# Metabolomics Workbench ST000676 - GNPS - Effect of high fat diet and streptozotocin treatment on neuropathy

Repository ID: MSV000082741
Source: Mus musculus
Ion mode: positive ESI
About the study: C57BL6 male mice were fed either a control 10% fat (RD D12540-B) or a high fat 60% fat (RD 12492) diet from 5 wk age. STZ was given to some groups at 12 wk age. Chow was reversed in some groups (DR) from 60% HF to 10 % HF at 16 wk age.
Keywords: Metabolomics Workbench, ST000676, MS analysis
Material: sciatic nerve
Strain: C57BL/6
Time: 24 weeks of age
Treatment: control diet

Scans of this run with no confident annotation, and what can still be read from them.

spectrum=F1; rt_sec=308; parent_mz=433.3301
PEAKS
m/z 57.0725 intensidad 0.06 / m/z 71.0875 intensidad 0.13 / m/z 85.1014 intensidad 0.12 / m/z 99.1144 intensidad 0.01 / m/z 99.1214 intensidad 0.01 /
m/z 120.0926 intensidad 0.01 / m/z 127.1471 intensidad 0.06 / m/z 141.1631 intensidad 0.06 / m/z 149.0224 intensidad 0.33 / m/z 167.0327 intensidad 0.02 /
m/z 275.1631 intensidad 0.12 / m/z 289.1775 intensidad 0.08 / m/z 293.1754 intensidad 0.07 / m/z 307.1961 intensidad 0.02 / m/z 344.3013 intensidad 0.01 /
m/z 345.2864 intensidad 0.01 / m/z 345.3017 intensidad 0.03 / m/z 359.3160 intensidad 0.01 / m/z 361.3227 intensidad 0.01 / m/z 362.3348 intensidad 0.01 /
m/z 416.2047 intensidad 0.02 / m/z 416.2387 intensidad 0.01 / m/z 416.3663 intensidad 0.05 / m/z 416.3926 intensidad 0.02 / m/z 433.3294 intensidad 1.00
Ion C27H45O4+, likely [M+H]+ of C27H44O4; structure open. Likely class: Benzene and substituted derivatives. This scan alone may not settle the call. Confidence 0.92.
Ranked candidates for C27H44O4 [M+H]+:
  0.13 2-O-decyl 1-O-nonyl benzene-1,2-dicarboxylate, CCCCCCCCCCOC(=O)c1ccccc1C(=O)OCCCCCCCCC
  0.87 something else
Fragment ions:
  85.1014 C6H13+
  127.1471 C9H19+
  141.1631 C10H21+
  149.0224 C8H5O3+
  167.0327 C8H7O4+
  275.1631 C17H23O3+
  293.1754 C17H25O4+
  433.3294 C27H45O4+ (precursor)

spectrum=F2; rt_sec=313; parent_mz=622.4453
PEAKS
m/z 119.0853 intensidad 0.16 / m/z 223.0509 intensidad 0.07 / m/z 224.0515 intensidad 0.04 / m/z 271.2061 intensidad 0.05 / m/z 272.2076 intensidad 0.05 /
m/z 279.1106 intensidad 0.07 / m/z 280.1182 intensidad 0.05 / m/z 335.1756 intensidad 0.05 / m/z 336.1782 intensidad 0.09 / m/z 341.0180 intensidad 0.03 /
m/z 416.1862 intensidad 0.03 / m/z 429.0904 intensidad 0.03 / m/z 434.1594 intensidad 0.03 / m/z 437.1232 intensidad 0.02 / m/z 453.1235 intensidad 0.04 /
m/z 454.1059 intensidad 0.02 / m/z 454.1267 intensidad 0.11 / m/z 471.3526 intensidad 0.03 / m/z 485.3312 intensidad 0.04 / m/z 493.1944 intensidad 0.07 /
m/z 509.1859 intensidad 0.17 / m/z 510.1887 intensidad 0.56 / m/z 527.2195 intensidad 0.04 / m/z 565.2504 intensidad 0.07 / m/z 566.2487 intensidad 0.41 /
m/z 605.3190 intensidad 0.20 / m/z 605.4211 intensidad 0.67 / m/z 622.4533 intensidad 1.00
Precursor loses NH3 to 605.4211. By mass alone: 119.0853 C9H11+.

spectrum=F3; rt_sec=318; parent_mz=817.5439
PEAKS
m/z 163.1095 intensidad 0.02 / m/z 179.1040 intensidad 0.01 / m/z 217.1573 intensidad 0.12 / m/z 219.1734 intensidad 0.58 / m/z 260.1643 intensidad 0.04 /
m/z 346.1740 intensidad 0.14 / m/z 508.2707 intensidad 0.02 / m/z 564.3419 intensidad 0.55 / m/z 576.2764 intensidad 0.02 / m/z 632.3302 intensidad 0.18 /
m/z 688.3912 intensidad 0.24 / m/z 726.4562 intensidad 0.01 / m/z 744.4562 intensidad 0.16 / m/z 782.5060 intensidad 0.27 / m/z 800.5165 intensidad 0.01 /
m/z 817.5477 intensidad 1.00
Ion C48H73N4O7+, likely [M+NH4]+ of C48H69N3O7; structure open. Likely class: Benzene and substituted derivatives. Confidence 0.74.
Ranked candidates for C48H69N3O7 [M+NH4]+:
  0.12 CC(C)(C)c1cc(Cn2c(=O)n(Cc3cc(C(C)(C)C)c(O)c(C(C)(C)C)c3)c(=O)n(C(O)c3cc(C(C)(C)C)c(O)c(C(C)(C)C)c3)c2=O)cc(C(C)(C)C)c1O (in silico)
  0.04 CC(C)(C)c1cc(Cn2c(=O)n(Cc3cc(C(C)(C)C)c(O)c(C(C)(C)C)c3)c(=O)n(Cc3cc(C(C)(C)C)c(O)c(C(C)(C)CO)c3)c2=O)cc(C(C)(C)C)c1O (in silico)
  0.84 something else
Fragment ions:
  219.1734 C15H23O+
  260.1643 C16H22NO2+
  346.1740 C18H24N3O4+
  564.3419 C33H46N3O5+
  632.3302 C36H46N3O7+
  688.3912 C40H54N3O7+
  744.4562 C44H62N3O7+ (loss of C4H11N)
  782.5060 C48H68N3O6+ (loss of H2O + NH3)
  817.5477 C48H73N4O7+ (precursor)

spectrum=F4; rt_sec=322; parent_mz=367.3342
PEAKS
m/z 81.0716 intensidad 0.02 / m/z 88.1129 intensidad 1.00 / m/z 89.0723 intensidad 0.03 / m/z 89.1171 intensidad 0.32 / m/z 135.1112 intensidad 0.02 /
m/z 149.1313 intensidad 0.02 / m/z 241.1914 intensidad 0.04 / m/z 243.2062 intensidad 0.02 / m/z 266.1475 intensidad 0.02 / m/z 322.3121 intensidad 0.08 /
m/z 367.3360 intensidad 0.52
Best ion formula, uncertain: C27H43+. This ion alone may not settle the call.

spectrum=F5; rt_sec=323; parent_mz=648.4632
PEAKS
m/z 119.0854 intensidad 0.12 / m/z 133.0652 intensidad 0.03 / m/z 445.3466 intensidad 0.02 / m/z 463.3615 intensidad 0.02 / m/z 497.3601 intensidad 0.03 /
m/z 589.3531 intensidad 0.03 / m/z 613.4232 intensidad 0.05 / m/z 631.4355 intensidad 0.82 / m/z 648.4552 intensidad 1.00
Precursor loses NH3 to 631.4355. By mass alone: 119.0854 C9H11+.

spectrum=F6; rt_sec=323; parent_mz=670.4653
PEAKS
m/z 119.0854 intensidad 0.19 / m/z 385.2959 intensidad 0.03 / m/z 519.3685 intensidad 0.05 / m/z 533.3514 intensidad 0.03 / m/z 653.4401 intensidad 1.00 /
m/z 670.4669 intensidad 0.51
Ion C40H64NO7+, likely [M+NH4]+ of C40H60O7; structure open. Confidence 0.79.
Ranked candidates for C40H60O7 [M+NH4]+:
  0.30 CCCCCCCCCCCCCCCCCC(=O)OCC(O)C1OC(c2ccc(C)cc2)OC2COC(c3ccc(C)cc3)OC21
  0.03 CCCCCCCCCCCCCCCCCC(=O)OCC(O)C1OC(c2ccc(C)c(C)c2)OC2COC(c3ccccc3)OC21 (in silico)
  0.03 CCCCCCCCCCCCCCCC(=O)OCC(O)C1OC(c2ccc(CC)cc2)OC2COC(c3ccc(CC)cc3)OC21 (in silico)
  0.64 something else
Fragment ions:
  119.0854 C9H11+
  519.3685 C31H51O6+
  653.4401 C40H61O7+ (loss of NH3)
  670.4669 C40H64NO7+ (precursor)

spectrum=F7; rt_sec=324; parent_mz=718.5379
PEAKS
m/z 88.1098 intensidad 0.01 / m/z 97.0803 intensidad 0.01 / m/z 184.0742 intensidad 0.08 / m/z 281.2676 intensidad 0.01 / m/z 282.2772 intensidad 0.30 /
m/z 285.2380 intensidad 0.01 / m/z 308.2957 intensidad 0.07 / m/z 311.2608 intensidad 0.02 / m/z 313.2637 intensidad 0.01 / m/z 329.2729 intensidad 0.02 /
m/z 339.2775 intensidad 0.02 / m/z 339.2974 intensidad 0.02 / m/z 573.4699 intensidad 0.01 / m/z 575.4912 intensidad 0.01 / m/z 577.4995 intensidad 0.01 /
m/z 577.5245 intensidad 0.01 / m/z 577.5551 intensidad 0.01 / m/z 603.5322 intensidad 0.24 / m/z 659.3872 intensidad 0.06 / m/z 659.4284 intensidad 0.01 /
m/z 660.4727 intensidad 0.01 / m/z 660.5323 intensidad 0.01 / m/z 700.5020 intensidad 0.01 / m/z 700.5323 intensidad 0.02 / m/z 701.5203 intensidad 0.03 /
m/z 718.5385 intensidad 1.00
Best ion formula, uncertain: C39H77NO8P+. Likely class: Glycerophospholipids. Confidence 0.53.
Fragment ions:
  184.0742 C12H10NO+
  282.2772 C18H36NO+
  308.2957 C20H38NO+
  577.5551 C38H73O3+
  718.5385 C39H77NO8P+ (precursor)

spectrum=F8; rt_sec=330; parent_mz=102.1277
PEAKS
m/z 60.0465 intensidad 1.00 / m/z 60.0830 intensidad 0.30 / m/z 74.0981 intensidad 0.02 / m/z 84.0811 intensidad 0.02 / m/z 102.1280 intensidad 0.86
Best ion formula, uncertain: C6H16N+.

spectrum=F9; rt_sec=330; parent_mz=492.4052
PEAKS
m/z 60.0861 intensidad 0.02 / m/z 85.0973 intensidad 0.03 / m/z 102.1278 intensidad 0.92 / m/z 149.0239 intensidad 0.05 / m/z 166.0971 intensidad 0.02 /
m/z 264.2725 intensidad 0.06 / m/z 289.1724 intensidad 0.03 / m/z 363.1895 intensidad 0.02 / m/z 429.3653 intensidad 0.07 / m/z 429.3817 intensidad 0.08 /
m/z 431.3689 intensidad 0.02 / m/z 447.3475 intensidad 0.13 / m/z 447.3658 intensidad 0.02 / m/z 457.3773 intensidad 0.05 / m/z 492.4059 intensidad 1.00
Best ion formula, uncertain: C30H54NO4+. This scan alone may not settle the call. Confidence 0.80.
Fragment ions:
  149.0239 C8H5O3+
  447.3475 C28H47O4+ (loss of C2H7N)
  492.4059 C30H54NO4+ (precursor)

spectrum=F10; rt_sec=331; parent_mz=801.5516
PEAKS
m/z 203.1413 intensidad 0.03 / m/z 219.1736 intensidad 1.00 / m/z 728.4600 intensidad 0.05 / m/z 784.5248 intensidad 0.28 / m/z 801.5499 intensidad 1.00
Tentatively Irganox 3114, CC(C)(C)c1cc(Cn2c(=O)n(Cc3cc(C(C)(C)C)c(O)c(C(C)(C)C)c3)c(=O)n(Cc3cc(C(C)(C)C)c(O)c(C(C)(C)C)c3)c2=O)cc(C(C)(C)C)c1O (C48H69N3O6, [M+NH4]+). Likely class: Benzene and substituted derivatives. Confidence 0.66.
Ranked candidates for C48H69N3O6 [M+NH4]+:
  0.66 Irganox 3114, CC(C)(C)c1cc(Cn2c(=O)n(Cc3cc(C(C)(C)C)c(O)c(C(C)(C)C)c3)c(=O)n(Cc3cc(C(C)(C)C)c(O)c(C(C)(C)C)c3)c2=O)cc(C(C)(C)C)c1O
  0.34 something else
Fragment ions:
  219.1736 C15H23O+
  728.4600 C44H62N3O6+ (loss of C4H11N)
  784.5248 C48H70N3O6+ (loss of NH3)
  801.5499 C48H73N4O6+ (precursor)

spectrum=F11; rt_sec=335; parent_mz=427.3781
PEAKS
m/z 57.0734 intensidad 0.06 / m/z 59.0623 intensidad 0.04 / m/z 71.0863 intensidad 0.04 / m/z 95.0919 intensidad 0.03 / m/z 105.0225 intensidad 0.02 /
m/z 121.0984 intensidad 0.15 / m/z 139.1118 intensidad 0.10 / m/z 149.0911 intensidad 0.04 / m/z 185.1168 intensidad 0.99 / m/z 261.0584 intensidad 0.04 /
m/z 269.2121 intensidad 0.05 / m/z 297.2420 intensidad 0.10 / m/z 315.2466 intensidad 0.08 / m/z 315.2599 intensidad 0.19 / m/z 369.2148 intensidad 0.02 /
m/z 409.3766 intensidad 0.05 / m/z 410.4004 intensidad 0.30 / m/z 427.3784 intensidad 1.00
Ion C26H51O4+, likely [M+H]+ of C26H50O4; structure open. Likely class: Fatty Acyls. This scan alone may not settle the call. Confidence 0.85.
Ranked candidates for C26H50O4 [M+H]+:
  0.29 Dioctyl sebacate, CCCCCCCCOC(=O)CCCCCCCCC(=O)OCCCCCCCC
  0.11 bis (2ethylhexyl) sebacate, CCCCC(CC)COC(=O)CCCCCCCCC(=O)OCC(CC)CCCC
  0.05 bis(2-ethylhexyl) 2-methylnonanedioate, CCCCC(CC)COC(=O)CCCCCCC(C)C(=O)OCC(CC)CCCC
  0.04 10-O-(2-ethylhexyl) 1-O-octyl decanedioate, CCCCCCCCOC(=O)CCCCCCCCC(=O)OCC(CC)CCCC
  0.51 something else
Fragment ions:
  139.1118 C9H15O+
  185.1168 C10H17O3+
  269.2121 C16H29O3+
  297.2420 C18H33O3+
  427.3784 C26H51O4+ (precursor)

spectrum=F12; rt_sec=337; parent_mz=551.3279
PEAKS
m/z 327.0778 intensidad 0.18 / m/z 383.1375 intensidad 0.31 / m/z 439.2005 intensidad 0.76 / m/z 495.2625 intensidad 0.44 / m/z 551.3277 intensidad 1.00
Tentatively bis(2,4-ditert-butylphenyl) phenyl phosphate, CC(C)(C)c1ccc(OP(=O)(Oc2ccccc2)Oc2ccc(C(C)(C)C)cc2C(C)(C)C)c(C(C)(C)C)c1 (C34H47O4P, [M+H]+). Likely class: Organic phosphoric acids and derivatives. Confidence 0.55.
Ranked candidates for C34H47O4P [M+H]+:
  0.55 bis(2,4-ditert-butylphenyl) phenyl phosphate, CC(C)(C)c1ccc(OP(=O)(Oc2ccccc2)Oc2ccc(C(C)(C)C)cc2C(C)(C)C)c(C(C)(C)C)c1
  0.45 something else
Fragment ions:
  327.0778 C18H16O4P+
  439.2005 C26H32O4P+
  495.2625 C30H40O4P+ (loss of C4H8)
  551.3277 C34H48O4P+ (precursor)

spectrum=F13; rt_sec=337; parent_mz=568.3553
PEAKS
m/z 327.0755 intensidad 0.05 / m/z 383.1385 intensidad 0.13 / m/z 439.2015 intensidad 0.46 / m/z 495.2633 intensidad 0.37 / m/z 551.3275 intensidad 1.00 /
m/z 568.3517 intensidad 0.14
Ion C34H51NO4P+, likely [M+NH4]+ of C34H47O4P; structure open. Confidence 0.90.
Ranked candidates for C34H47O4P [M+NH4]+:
  0.22 bis(2,4-ditert-butylphenyl) phenyl phosphate, CC(C)(C)c1ccc(OP(=O)(Oc2ccccc2)Oc2ccc(C(C)(C)C)cc2C(C)(C)C)c(C(C)(C)C)c1
  0.12 CC(C)(C)c1ccc(OP(=O)(Oc2ccc(C(C)(C)C)cc2)Oc2ccc(C(C)(C)C)cc2C(C)(C)C)cc1 (in silico)
  0.66 something else
Fragment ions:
  327.0755 C18H16O4P+
  383.1385 C22H24O4P+
  439.2015 C26H32O4P+
  495.2633 C30H40O4P+ (loss of C4H11N)
  551.3275 C34H48O4P+ (loss of NH3)
  568.3517 C34H51NO4P+ (precursor)

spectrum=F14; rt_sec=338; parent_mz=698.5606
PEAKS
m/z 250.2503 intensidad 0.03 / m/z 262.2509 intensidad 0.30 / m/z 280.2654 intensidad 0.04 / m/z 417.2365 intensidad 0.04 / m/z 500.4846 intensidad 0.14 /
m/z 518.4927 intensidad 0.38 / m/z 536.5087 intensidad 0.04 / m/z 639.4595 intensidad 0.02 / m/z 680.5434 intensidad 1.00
A weak lead: HexCer 34:2;O2, C40H75NO8, [M+H]+. Confidence 0.52.
Fragment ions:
  262.2509 C18H32N+
  500.4846 C34H62NO+
  518.4927 C34H64NO2+
  680.5434 C40H74NO7+ (loss of H2O)

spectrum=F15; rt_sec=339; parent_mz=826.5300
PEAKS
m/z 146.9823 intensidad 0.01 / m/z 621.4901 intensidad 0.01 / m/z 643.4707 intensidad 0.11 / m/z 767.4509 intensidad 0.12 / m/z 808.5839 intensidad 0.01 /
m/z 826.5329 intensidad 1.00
Best ion formula, uncertain: C46H78NNaO8P+.

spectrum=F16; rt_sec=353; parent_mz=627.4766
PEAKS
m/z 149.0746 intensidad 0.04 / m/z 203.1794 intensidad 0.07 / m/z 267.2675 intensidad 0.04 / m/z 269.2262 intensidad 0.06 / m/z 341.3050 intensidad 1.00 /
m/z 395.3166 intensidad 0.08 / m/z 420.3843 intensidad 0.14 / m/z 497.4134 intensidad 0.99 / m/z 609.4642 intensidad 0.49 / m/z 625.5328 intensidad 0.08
Best ion formula, uncertain: C35H67N2O5S+. Confidence 0.65.
Ranked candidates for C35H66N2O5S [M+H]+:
  0.18 CCCCCCCCC=CCCCCCCCCCCCCCC(=O)SCCNC(=O)CCNC(=O)C(O)C(C)(C)CO (in silico)
  0.82 something else
Fragment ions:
  149.0746 C5H13N2OS+
  203.1794 C15H23+
  267.2675 C18H35O+
  269.2262 C20H29+
  341.3050 C21H41O3+
  395.3166 C24H43O4+
  420.3843 C27H50NO2+
  497.4134 C29H57N2O2S+
  609.4642 C35H65N2O4S+ (loss of H2O)

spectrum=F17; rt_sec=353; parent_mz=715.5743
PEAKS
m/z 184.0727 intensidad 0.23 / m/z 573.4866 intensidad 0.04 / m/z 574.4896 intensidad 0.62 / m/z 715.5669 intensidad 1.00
Tentative formulas, best first: C40H80N2O6P+, score 0.55. If right, neutral C40H79N2O6P, [M+H]+.

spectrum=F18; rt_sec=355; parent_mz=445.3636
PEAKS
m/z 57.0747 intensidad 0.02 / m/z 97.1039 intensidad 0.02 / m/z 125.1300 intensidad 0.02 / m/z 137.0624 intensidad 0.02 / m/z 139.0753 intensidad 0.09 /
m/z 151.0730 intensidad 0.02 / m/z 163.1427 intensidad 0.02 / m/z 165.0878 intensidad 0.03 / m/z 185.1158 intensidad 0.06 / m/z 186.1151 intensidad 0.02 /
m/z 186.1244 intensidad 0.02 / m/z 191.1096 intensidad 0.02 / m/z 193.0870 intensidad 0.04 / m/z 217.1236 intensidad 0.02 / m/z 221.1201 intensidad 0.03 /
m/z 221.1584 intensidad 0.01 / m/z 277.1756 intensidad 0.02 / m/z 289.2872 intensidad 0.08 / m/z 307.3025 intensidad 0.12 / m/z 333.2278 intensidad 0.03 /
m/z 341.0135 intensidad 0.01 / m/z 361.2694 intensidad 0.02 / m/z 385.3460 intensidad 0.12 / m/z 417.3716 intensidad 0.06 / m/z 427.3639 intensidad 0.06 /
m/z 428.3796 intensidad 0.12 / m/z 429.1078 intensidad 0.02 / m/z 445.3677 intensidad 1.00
Best ion formula, uncertain: C29H49O3+. This scan alone may not settle the call.

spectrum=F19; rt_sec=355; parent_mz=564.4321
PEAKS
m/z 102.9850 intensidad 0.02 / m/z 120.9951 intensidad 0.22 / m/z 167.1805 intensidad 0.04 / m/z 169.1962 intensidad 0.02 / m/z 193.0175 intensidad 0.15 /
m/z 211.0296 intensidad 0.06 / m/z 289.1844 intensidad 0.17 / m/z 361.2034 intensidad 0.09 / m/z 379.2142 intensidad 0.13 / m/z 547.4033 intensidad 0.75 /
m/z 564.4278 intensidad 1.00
[M+NH4]+ of C30H58O6S; a weak lead is Propanoic acid, 3,3'-sulfonylbis-, didodecyl ester, CCCCCCCCCCCCOC(=O)CCS(=O)(=O)CCC(=O)OCCCCCCCCCCCC or something close to it. Confidence 0.61.
Ranked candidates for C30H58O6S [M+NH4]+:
  0.61 Propanoic acid, 3,3'-sulfonylbis-, didodecyl ester, CCCCCCCCCCCCOC(=O)CCS(=O)(=O)CCC(=O)OCCCCCCCCCCCC
  0.39 something else
Fragment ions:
  120.9951 C3H5O3S+
  289.1844 C15H29O3S+
  379.2142 C18H35O6S+
  547.4033 C30H59O6S+ (loss of NH3)
  564.4278 C30H62NO6S+ (precursor)
